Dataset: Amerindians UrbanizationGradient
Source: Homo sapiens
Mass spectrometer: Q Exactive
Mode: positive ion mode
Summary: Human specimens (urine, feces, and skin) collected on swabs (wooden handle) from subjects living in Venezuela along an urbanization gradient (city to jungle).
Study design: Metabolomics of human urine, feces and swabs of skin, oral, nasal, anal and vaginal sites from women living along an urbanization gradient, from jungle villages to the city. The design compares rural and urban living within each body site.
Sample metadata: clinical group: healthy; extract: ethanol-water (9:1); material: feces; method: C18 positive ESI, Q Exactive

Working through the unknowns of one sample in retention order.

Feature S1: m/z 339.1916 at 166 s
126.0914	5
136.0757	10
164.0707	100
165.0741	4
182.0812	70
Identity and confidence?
C17H27N2O5+; most likely C17H26N2O5 as [M+H]+. No structure assigned. Class: Carboxylic acids and derivatives. A better scan would help confirm this. (p = 0.85).
Peak assignments: 182.0812 C9H12NO3+ (loss of C8H15NO2) | 164.0707 C9H10NO2+ (loss of C8H17NO3) | 136.0757 C8H10NO+ | 126.0914 C7H12NO+

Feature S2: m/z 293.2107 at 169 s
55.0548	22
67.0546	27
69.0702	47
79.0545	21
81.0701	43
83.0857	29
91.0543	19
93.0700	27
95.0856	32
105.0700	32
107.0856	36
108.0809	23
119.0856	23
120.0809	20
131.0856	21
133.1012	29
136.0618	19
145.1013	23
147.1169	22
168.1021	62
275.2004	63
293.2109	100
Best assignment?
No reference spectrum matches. No confident formula. Losses from the precursor: H2O to 275.2004. By mass alone: 147.1169 C11H15+, 145.1013 C11H13+, 133.1012 C10H13+, 131.0856 C10H11+, 119.0856 C9H11+, 107.0856 C8H11+, 105.0700 C8H9+, 95.0856 C7H11+, 93.0700 C7H9+, 91.0543 C7H7+, 83.0857 C6H11+, 81.0701 C6H9+, 79.0545 C6H7+, 69.0702 C5H9+, 67.0546 C5H7+, 55.0548 C4H7+. Commonly read as 91.0543 (benzyl or tropylium), though other structures fit.

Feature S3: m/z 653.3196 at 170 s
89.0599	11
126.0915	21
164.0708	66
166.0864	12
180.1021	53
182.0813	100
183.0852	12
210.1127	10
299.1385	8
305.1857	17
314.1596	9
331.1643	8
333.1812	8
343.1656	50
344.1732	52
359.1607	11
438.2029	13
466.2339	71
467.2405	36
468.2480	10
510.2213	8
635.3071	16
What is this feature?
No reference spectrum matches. No confident formula. Losses from the precursor: H2O to 635.3071. By mass alone: 89.0599 C4H9O2+.

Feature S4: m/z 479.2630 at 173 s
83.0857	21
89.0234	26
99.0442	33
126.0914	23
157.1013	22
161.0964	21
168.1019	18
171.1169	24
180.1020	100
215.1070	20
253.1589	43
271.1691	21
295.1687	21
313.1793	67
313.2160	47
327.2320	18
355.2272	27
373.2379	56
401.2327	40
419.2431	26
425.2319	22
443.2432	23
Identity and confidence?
C26H39O8+; most likely C26H38O8 as [M+H]+. No structure assigned. (p = 0.76).
Peak assignments: 443.2432 C26H35O6+ (loss of 2 H2O) | 425.2319 C26H33O5+ (loss of 3 H2O) | 419.2431 C24H35O6+ (loss of C2H4O2) | 401.2327 C24H33O5+ (loss of C2H6O3) | 373.2379 C23H33O4+ (loss of C3H6O4) | 355.2272 C23H31O3+ (loss of C3H8O5) | 327.2320 C22H31O2+ (loss of C4H8O6) | 313.2160 C21H29O2+ (loss of C5H10O6) | 313.1793 C20H25O3+ (loss of C6H14O5) | 271.1691 C18H23O2+ | 253.1589 C18H21O+ | 215.1070 C14H15O2+ | 171.1169 C13H15+ | 161.0964 C11H13O+ | 157.1013 C12H13+ | 99.0442 C5H7O2+ | 89.0234 C3H5O3+ | 83.0857 C6H11+

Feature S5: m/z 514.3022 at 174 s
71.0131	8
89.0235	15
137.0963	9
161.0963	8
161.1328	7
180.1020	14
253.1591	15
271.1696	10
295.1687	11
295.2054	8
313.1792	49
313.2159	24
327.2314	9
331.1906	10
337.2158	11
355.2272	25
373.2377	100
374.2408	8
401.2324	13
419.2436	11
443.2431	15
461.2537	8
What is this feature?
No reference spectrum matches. No confident formula. By mass alone: 161.1328 C12H17+, 89.0235 C3H5O3+, 71.0131 C3H3O2+.

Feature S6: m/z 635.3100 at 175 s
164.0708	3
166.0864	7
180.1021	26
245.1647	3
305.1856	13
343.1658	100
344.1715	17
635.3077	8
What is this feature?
Tentative composition C34H43N4O8+. A better scan would help confirm this. (p = 0.66).
Peak assignments: 635.3077 C34H43N4O8+ (precursor) | 343.1658 C19H23N2O4+ | 305.1856 C17H25N2O3+ | 180.1021 C10H14NO2+ | 166.0864 C9H12NO2+

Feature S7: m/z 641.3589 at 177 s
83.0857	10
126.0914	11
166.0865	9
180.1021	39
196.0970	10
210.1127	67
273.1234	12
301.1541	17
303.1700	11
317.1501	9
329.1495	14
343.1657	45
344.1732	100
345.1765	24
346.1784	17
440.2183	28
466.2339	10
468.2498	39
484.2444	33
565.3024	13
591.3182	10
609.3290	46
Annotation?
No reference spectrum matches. No confident formula. By mass alone: 83.0857 C6H11+.

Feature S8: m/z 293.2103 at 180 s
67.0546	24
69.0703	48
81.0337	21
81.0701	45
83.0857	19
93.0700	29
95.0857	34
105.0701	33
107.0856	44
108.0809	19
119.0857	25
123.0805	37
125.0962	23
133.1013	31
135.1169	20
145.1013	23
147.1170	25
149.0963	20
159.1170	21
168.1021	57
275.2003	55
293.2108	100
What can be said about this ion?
C18H29O3+; most likely C18H28O3 as [M+H]+. No structure assigned. (p = 0.78).
Peak assignments: 293.2108 C18H29O3+ (precursor) | 275.2003 C18H27O2+ (loss of H2O) | 159.1170 C12H15+ (loss of C6H14O3) | 149.0963 C10H13O+ (loss of C8H16O2) | 147.1170 C11H15+ (loss of C7H14O3) | 145.1013 C11H13+ (loss of C7H16O3) | 133.1013 C10H13+ (loss of C8H16O3) | 125.0962 C8H13O+ (loss of C10H16O2) | 123.0805 C8H11O+ (loss of C10H18O2) | 119.0857 C9H11+ (loss of C9H18O3) | 107.0856 C8H11+ (loss of C10H18O3) | 105.0701 C8H9+ (loss of C10H20O3) | 95.0857 C7H11+ (loss of C11H18O3) | 93.0700 C7H9+ | 83.0857 C6H11+ | 81.0701 C6H9+ | 81.0337 C5H5O+ | 69.0703 C5H9+ | 67.0546 C5H7+

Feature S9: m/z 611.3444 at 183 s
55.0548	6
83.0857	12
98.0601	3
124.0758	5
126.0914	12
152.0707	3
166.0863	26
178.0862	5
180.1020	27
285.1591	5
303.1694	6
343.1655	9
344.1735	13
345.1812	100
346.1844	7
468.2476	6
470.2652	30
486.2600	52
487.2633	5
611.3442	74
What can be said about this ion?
C33H47N4O7+; most likely C33H46N4O7 as [M+H]+. No structure assigned. Class: Tetrapyrroles and derivatives. (p = 0.85).
Peak assignments: 611.3442 C33H47N4O7+ (precursor) | 486.2600 C26H36N3O6+ (loss of C7H11NO) | 470.2652 C26H36N3O5+ (loss of C7H11NO2) | 468.2476 C26H34N3O5+ (loss of C7H13NO2) | 345.1812 C19H25N2O4+ | 343.1655 C19H23N2O4+ | 303.1694 C17H23N2O3+ | 285.1591 C17H21N2O2+ | 180.1020 C10H14NO2+ | 178.0862 C10H12NO2+ | 166.0863 C9H12NO2+ | 126.0914 C7H12NO+ | 124.0758 C7H10NO+ | 83.0857 C6H11+ | 55.0548 C4H7+
Candidates for C33H46N4O7 [M+H]+, with the chance of each: CCC1C(C=C2NC(Cc3[nH]c(CC4NC(=O)C(C(C)O)=C4C)c(C)c3CCC(=O)O)=C(CCC(=O)O)C2C)NC(=O)C1C: 0.09 | CCC1C(CC2=NC(Cc3[nH]c(CC4NC(=O)C(CCO)=C4C)c(C)c3CCC(=O)O)C(CCC(=O)O)=C2C)NC(=O)C1C (in silico): 0.07 | CCC1=C(C)C(Cc2[nH]c(Cc3[nH]c(CC4NC(=O)C(C)C4CCO)c(C)c3CCC(=O)O)c(CCC(=O)O)c2C)NC1=O (in silico): 0.04 | none of these: 0.80

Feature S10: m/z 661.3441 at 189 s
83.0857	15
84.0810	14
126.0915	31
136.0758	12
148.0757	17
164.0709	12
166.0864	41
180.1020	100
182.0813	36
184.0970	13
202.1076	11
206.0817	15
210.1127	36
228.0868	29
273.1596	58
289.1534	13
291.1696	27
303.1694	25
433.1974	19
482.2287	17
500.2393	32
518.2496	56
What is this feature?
Tentative composition C33H49N4O10+. A better scan would help confirm this. (p = 0.64).
Peak assignments: 518.2496 C26H36N3O8+ (loss of C7H13NO2) | 500.2393 C26H34N3O7+ (loss of C7H15NO3) | 482.2287 C26H32N3O6+ (loss of C7H17NO4) | 433.1974 C22H29N2O7+ | 303.1694 C17H23N2O3+ | 291.1696 C16H23N2O3+ | 289.1534 C16H21N2O3+ | 273.1596 C16H21N2O2+ | 228.0868 C10H14NO5+ | 210.1127 C11H16NO3+ | 206.0817 C11H12NO3+ | 202.1076 C9H16NO4+ | 184.0970 C9H14NO3+ | 182.0813 C9H12NO3+ | 180.1020 C10H14NO2+ | 166.0864 C9H12NO2+ | 164.0709 C9H10NO2+ | 148.0757 C9H10NO+ | 136.0758 C8H10NO+ | 126.0915 C7H12NO+ | 84.0810 C5H10N+ | 83.0857 C6H11+

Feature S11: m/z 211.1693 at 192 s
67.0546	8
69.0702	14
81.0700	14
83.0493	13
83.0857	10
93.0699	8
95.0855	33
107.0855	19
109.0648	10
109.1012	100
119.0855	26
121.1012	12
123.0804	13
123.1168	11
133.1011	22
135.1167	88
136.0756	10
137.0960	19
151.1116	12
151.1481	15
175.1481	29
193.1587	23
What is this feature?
C13H23O2+; most likely C13H22O2 as [M+H]+. No structure assigned. (p = 0.83).
Peak assignments: 193.1587 C13H21O+ (loss of H2O) | 175.1481 C13H19+ (loss of 2 H2O) | 151.1481 C11H19+ (loss of C2H4O2) | 151.1116 C10H15O+ (loss of C3H8O) | 137.0960 C9H13O+ (loss of C4H10O) | 133.1011 C10H13+ (loss of C3H10O2) | 123.1168 C9H15+ (loss of C4H8O2) | 123.0804 C8H11O+ (loss of C5H12O) | 109.1012 C8H13+ (loss of C5H10O2) | 109.0648 C7H9O+ (loss of C6H14O) | 107.0855 C8H11+ (loss of C5H12O2) | 95.0855 C7H11+ (loss of C6H12O2) | 93.0699 C7H9+ (loss of C6H14O2) | 83.0857 C6H11+ (loss of C7H12O2) | 83.0493 C5H7O+ (loss of C8H16O) | 81.0700 C6H9+ (loss of C7H14O2) | 69.0702 C5H9+ (loss of C8H14O2) | 67.0546 C5H7+ (loss of C8H16O2)

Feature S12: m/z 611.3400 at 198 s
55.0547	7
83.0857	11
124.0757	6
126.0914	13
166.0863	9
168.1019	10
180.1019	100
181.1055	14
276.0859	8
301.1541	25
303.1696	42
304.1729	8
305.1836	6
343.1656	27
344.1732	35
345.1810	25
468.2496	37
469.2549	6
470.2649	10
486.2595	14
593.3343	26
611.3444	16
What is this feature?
C33H47N4O7+; most likely C33H46N4O7 as [M+H]+. No structure assigned. Class: Tetrapyrroles and derivatives. (p = 0.80).
Peak assignments: 611.3444 C33H47N4O7+ (precursor) | 593.3343 C33H45N4O6+ (loss of H2O) | 486.2595 C26H36N3O6+ (loss of C7H11NO) | 470.2649 C26H36N3O5+ (loss of C7H11NO2) | 468.2496 C26H34N3O5+ (loss of C7H13NO2) | 345.1810 C19H25N2O4+ | 343.1656 C19H23N2O4+ | 303.1696 C17H23N2O3+ | 301.1541 C17H21N2O3+ | 276.0859 C14H14NO5+ | 180.1019 C10H14NO2+ | 168.1019 C9H14NO2+ | 166.0863 C9H12NO2+ | 126.0914 C7H12NO+ | 124.0757 C7H10NO+ | 83.0857 C6H11+ | 55.0547 C4H7+

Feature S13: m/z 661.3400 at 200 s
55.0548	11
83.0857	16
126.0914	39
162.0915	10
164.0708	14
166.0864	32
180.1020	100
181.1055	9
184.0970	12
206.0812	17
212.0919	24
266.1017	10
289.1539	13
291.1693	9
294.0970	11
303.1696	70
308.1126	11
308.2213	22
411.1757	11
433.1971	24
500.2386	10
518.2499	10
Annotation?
Tentative composition C33H49N4O10+. (p = 0.50).
Peak assignments: 500.2386 C26H34N3O7+ (loss of C7H15NO3) | 433.1971 C22H29N2O7+ | 411.1757 C19H27N2O8+ | 308.2213 C18H30NO3+ | 308.1126 C15H18NO6+ | 303.1696 C17H23N2O3+ | 294.0970 C14H16NO6+ | 291.1693 C16H23N2O3+ | 289.1539 C16H21N2O3+ | 266.1017 C13H16NO5+ | 212.0919 C10H14NO4+ | 206.0812 C11H12NO3+ | 184.0970 C9H14NO3+ | 180.1020 C10H14NO2+ | 166.0864 C9H12NO2+ | 164.0708 C9H10NO2+ | 162.0915 C10H12NO+ | 126.0914 C7H12NO+ | 83.0857 C6H11+ | 55.0548 C4H7+

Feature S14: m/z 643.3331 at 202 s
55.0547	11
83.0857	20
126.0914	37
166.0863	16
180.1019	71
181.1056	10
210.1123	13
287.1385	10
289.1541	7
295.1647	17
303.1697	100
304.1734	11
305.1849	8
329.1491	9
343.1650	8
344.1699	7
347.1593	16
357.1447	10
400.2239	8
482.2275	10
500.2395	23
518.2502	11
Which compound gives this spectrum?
C33H47N4O9+; most likely C33H46N4O9 as [M+H]+. No structure assigned. (p = 0.79).
Peak assignments: 482.2275 C26H32N3O6+ (loss of C7H15NO3) | 400.2239 C22H30N3O4+ | 357.1447 C19H21N2O5+ | 347.1593 C18H23N2O5+ | 344.1699 C16H26NO7+ | 343.1650 C19H23N2O4+ | 329.1491 C18H21N2O4+ | 305.1849 C17H25N2O3+ | 303.1697 C17H23N2O3+ | 295.1647 C15H23N2O4+ | 289.1541 C16H21N2O3+ | 287.1385 C16H19N2O3+ | 210.1123 C11H16NO3+ | 180.1019 C10H14NO2+ | 166.0863 C9H12NO2+ | 126.0914 C7H12NO+ | 83.0857 C6H11+ | 55.0547 C4H7+

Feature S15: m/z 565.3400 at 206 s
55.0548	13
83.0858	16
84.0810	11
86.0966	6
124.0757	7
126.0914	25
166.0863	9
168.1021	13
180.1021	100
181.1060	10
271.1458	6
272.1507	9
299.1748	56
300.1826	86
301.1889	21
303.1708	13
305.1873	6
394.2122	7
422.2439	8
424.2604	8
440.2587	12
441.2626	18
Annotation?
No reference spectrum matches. No confident formula. By mass alone: 86.0966 C5H12N+, 84.0810 C5H10N+, 83.0858 C6H11+, 55.0548 C4H7+.

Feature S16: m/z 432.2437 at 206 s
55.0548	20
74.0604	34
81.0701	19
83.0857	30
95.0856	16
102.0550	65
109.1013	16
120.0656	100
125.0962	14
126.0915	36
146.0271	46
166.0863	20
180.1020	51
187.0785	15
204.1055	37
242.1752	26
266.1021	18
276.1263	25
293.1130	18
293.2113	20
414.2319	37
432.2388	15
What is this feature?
Tentative composition C21H38NO6S+. A better scan would help confirm this. (p = 0.57).
Peak assignments: 432.2388 C21H38NO6S+ (precursor) | 414.2319 C21H36NO5S+ (loss of H2O) | 293.2113 C18H29O3+ (loss of C3H9NO3S) | 276.1263 C12H22NO4S+ (loss of C9H16O2) | 242.1752 C13H24NO3+ (loss of C8H14O3S) | 204.1055 C9H18NO2S+ | 187.0785 C9H15O2S+ | 180.1020 C10H14NO2+ | 166.0863 C9H12NO2+ | 146.0271 C5H8NO2S+ | 126.0915 C7H12NO+ | 125.0962 C8H13O+ | 120.0656 C4H10NO3+ | 109.1013 C8H13+ | 102.0550 C4H8NO2+ | 95.0856 C7H11+ | 83.0857 C6H11+ | 81.0701 C6H9+ | 74.0604 C3H8NO+ | 55.0548 C4H7+

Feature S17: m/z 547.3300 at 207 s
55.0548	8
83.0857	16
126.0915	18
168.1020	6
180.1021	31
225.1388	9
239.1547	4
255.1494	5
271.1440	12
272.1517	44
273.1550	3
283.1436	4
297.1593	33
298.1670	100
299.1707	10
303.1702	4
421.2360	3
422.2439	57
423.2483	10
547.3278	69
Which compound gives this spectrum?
Tentative composition C32H43N4O4+. A better scan would help confirm this. (p = 0.74).
Peak assignments: 547.3278 C32H43N4O4+ (precursor) | 422.2439 C25H32N3O3+ (loss of C7H11NO) | 298.1670 C18H22N2O2+• | 297.1593 C18H21N2O2+ | 272.1517 C16H20N2O2+• | 271.1440 C16H19N2O2+ | 255.1494 C16H19N2O+ | 225.1388 C15H17N2+ | 180.1021 C10H14NO2+ | 168.1020 C9H14NO2+ | 126.0915 C7H12NO+ | 83.0857 C6H11+ | 55.0548 C4H7+

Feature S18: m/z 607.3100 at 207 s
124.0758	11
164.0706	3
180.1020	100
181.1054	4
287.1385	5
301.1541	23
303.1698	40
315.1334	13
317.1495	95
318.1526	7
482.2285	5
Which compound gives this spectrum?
C33H43N4O7+; most likely C33H42N4O7 as [M+H]+. No structure assigned. (p = 0.86).
Peak assignments: 482.2285 C26H32N3O6+ (loss of C7H11NO) | 317.1495 C17H21N2O4+ | 315.1334 C17H19N2O4+ | 303.1698 C17H23N2O3+ | 301.1541 C17H21N2O3+ | 287.1385 C16H19N2O3+ | 180.1020 C10H14NO2+ | 124.0758 C7H10NO+

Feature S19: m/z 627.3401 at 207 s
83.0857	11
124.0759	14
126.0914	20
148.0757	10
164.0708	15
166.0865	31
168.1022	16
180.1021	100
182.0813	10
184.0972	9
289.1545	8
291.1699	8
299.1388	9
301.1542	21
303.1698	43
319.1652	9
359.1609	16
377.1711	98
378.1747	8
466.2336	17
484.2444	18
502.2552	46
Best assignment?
C33H47N4O8+; most likely C33H46N4O8 as [M+H]+. No structure assigned. Class: Tetrapyrroles and derivatives. (p = 0.89).
Peak assignments: 484.2444 C26H34N3O6+ (loss of C7H13NO2) | 466.2336 C26H32N3O5+ (loss of C7H15NO3) | 377.1711 C19H25N2O6+ | 359.1609 C19H23N2O5+ | 319.1652 C17H23N2O4+ | 303.1698 C17H23N2O3+ | 301.1542 C17H21N2O3+ | 299.1388 C17H19N2O3+ | 291.1699 C16H23N2O3+ | 289.1545 C16H21N2O3+ | 184.0972 C9H14NO3+ | 182.0813 C9H12NO3+ | 180.1021 C10H14NO2+ | 168.1022 C9H14NO2+ | 166.0865 C9H12NO2+ | 164.0708 C9H10NO2+ | 148.0757 C9H10NO+ | 126.0914 C7H12NO+ | 124.0759 C7H10NO+ | 83.0857 C6H11+

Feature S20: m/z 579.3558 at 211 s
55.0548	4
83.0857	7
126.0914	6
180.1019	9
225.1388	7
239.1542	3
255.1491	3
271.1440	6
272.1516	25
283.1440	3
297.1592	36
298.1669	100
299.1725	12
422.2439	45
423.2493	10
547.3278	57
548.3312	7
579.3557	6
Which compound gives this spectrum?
Tentative composition C33H47N4O5+. (p = 0.63).
Peak assignments: 579.3557 C33H47N4O5+ (precursor) | 547.3278 C32H43N4O4+ (loss of CH4O) | 422.2439 C25H32N3O3+ (loss of C8H15NO2) | 298.1669 C15H24NO5+ | 297.1592 C18H21N2O2+ | 272.1516 C16H20N2O2+• | 271.1440 C16H19N2O2+ | 225.1388 C15H17N2+ | 180.1019 C10H14NO2+ | 126.0914 C7H12NO+ | 83.0857 C6H11+

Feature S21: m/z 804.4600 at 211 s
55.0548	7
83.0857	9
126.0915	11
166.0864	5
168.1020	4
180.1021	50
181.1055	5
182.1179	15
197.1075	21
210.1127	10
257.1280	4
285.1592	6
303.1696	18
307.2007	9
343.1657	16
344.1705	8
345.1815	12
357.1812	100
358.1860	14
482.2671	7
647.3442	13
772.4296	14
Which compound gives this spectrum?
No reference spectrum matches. No confident formula. By mass alone: 83.0857 C6H11+, 55.0548 C4H7+.

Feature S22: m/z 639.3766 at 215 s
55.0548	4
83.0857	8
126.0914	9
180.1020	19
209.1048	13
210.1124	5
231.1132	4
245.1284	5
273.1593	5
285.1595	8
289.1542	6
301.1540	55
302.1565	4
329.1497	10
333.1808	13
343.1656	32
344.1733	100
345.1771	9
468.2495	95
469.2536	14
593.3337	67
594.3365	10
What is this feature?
Tentative composition C35H51N4O7+. (p = 0.77).
Peak assignments: 593.3337 C33H45N4O6+ (loss of C2H6O) | 468.2495 C26H34N3O5+ (loss of C9H17NO2) | 343.1656 C19H23N2O4+ | 333.1808 C18H25N2O4+ | 329.1497 C18H21N2O4+ | 301.1540 C17H21N2O3+ | 289.1542 C16H21N2O3+ | 285.1595 C17H21N2O2+ | 273.1593 C16H21N2O2+ | 245.1284 C14H17N2O2+ | 231.1132 C13H15N2O2+ | 210.1124 C11H16NO3+ | 180.1020 C10H14NO2+ | 126.0914 C7H12NO+ | 83.0857 C6H11+ | 55.0548 C4H7+
